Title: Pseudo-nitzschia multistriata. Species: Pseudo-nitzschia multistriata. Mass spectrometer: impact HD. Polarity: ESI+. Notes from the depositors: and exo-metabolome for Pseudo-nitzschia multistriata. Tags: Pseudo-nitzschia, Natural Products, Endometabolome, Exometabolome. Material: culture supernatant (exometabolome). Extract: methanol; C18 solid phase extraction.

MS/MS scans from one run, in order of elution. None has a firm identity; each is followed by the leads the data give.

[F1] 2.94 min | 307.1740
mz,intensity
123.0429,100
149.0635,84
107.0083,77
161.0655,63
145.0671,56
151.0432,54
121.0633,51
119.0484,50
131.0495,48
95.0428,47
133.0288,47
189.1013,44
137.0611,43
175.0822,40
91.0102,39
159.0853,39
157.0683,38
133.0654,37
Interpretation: No formula scored well. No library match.

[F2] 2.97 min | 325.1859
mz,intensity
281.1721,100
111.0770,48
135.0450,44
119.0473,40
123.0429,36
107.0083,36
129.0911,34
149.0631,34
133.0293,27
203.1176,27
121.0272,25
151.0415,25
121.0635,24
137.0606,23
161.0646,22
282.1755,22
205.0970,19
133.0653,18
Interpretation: Low-mass fragments fit 129.0911 C7H13O2+. No formula scored well. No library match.

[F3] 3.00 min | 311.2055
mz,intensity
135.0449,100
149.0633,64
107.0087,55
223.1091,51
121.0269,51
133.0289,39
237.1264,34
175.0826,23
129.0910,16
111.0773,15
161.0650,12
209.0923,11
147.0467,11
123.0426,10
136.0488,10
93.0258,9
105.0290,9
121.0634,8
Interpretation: Low-mass fragments fit 129.0910 C7H13O2+. No formula scored well. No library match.
